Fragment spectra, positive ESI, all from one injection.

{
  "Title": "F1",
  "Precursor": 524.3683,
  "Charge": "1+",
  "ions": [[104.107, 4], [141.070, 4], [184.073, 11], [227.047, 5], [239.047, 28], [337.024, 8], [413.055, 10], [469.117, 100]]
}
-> The ion is C26H55NO7P+. Some main peaks are unassigned, so the spectrum may be mixed. RT = 1405 s

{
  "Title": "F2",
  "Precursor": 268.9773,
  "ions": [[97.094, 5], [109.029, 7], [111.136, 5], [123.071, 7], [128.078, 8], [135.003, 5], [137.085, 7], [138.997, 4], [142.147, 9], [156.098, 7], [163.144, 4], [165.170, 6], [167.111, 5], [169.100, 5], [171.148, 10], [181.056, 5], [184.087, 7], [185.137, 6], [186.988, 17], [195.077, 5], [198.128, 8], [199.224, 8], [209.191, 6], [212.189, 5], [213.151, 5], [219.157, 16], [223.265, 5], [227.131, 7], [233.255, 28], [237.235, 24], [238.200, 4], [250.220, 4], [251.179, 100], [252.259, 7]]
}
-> Not annotated. RT = 1263 s

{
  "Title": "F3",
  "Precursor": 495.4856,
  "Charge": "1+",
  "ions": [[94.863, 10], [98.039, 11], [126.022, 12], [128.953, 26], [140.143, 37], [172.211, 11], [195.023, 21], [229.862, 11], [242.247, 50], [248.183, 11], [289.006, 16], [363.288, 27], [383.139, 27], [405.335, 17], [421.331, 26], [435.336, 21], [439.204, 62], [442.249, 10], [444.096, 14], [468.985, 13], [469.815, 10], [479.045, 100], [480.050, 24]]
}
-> Best ion formula, uncertain: C31H63N2O2+. RT = 1265 s

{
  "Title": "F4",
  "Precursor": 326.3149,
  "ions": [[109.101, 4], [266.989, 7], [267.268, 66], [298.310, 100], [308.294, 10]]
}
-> Ranked ion formulas (unconfirmed): C19H40N3O+ (74% of fragment height). If right, neutral C19H39N3O, [M+H]+. If C19H40N3O+: fragment formulas: 267.268 C18H35O+, 109.101 C8H13+. RT = 1357 s

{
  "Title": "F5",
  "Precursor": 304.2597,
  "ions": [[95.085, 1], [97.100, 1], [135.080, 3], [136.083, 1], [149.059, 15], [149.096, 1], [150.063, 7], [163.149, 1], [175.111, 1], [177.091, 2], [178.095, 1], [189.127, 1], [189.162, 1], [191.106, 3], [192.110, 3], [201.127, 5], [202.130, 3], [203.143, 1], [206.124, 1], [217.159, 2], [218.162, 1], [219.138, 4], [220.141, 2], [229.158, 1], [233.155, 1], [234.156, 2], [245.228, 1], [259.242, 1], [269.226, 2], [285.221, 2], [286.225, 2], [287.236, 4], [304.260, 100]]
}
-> The ion is C18H35NNaO+. Another ion of the same compound would help confirm this. RT = 1446 s

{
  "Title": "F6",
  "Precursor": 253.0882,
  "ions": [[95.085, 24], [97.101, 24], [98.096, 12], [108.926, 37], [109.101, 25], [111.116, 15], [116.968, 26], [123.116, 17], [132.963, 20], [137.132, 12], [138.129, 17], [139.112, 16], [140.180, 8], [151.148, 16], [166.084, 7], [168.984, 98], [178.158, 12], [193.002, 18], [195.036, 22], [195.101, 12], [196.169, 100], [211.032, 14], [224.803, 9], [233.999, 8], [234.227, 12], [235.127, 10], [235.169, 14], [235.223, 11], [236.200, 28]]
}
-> By mass alone: 139.112 C9H15O+, 123.116 C9H15+, 109.101 C8H13+, 97.101 C7H13+, 95.085 C7H11+. RT = 1323 s

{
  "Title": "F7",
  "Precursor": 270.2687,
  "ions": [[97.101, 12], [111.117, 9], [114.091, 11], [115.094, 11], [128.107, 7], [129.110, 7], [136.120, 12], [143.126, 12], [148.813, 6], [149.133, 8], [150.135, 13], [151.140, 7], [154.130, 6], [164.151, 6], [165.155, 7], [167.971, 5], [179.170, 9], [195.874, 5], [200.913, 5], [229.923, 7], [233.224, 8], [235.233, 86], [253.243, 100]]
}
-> Losses from the precursor: NH3 to 253.243, H2O + NH3 to 235.233. RT = 1340 s

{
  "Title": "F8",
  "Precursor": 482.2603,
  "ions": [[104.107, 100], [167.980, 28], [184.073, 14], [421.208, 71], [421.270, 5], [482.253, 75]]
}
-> By mass alone: 104.107 C5H14NO+. Often a marker: 104.107 (choline); isomers are possible. Ranked ion formulas (unconfirmed): C25H37N3NaO5+ (86% of fragment height). RT = 1321 s

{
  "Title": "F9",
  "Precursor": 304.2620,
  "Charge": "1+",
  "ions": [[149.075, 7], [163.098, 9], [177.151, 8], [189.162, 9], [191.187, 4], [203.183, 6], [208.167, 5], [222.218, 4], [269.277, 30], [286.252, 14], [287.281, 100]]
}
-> Best ion formula, uncertain: C20H34NO+. Some main peaks are unassigned, so the spectrum may be mixed. RT = 1260 s

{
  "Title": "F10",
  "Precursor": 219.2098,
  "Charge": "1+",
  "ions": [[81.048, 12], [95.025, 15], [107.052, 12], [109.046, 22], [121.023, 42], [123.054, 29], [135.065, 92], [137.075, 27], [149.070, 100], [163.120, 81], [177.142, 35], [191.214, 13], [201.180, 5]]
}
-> The ion is C16H27+. A better scan would help confirm this. Some main peaks are unassigned, so the spectrum may be mixed. RT = 1248 s

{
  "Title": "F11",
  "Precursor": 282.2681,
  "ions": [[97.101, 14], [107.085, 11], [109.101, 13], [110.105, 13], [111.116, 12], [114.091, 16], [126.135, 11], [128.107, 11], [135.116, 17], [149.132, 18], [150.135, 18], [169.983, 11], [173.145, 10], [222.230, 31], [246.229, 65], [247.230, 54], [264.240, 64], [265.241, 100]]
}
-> Not annotated. RT = 1327 s

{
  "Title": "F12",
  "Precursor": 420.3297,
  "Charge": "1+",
  "ions": [[171.138, 85, "C10H19O2+"], [266.284, 100, "C18H36N+"]]
}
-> Best ion formula, uncertain: C22H46NO6+. Estimated probability 0.65. RT = 1309 s

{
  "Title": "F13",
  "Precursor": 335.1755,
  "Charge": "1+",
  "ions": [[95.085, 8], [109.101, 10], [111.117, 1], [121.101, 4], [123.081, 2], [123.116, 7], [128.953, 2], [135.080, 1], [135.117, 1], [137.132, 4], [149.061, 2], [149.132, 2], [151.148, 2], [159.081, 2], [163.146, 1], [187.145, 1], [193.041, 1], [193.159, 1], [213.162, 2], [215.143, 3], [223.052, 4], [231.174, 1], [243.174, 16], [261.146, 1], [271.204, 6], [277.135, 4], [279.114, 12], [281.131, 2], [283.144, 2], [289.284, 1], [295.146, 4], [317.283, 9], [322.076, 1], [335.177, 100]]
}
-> Losses from the precursor: C4H8 to 279.114. By mass alone: 151.148 C11H19+, 149.132 C11H17+, 137.132 C10H17+, 135.117 C10H15+, 135.080 C9H11O+, 123.116 C9H15+, 123.081 C8H11O+, 121.101 C9H13+, 111.117 C8H15+, 109.101 C8H13+, 95.085 C7H11+. Ranked ion formulas (unconfirmed): C20H28ClO2+ (81% of fragment height). RT = 1263 s

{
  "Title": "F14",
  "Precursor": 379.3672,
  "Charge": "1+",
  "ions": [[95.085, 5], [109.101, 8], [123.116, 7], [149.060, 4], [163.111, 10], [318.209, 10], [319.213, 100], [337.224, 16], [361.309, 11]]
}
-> Best ion formula, uncertain: C24H47N2O+. A better scan would help confirm this. Some main peaks are unassigned, so the spectrum may be mixed. RT = 1298 s

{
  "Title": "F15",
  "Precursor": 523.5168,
  "ions": [[256.263, 90, "C16H34NO+"], [268.263, 100, "C17H34NO+"], [395.373, 5]]
}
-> C33H67N2O2+; most likely C33H66N2O2 as [M+H]+. No structure assigned. Class: Fatty Acyls. Estimated probability 0.83. RT = 1428 s.
Candidates for C33H66N2O2 [M+H]+, with the chance of each: N-[(hexadecanoylamino)methyl]hexadecanamide, CCCCCCCCCCCCCCCC(=O)NCNC(=O)CCCCCCCCCCCCCCC, p=0.39; none of these, p=0.61

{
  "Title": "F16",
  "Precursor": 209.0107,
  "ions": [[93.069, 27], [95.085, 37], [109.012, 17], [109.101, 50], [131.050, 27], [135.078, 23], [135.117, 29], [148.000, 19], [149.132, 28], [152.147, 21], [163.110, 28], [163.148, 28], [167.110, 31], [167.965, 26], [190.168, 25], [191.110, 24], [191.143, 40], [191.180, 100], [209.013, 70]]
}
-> Not annotated. RT = 1276 s

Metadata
Species: Homo sapiens
Acquired on: LTQ Orbitrap Velos
Study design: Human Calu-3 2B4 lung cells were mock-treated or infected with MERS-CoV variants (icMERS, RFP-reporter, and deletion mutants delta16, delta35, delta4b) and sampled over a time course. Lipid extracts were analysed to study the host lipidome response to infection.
This injection: treatment: mock infection; time: 18 hours; method: lipidomics, positive mode; material: Calu-3 2B4 cells
Study: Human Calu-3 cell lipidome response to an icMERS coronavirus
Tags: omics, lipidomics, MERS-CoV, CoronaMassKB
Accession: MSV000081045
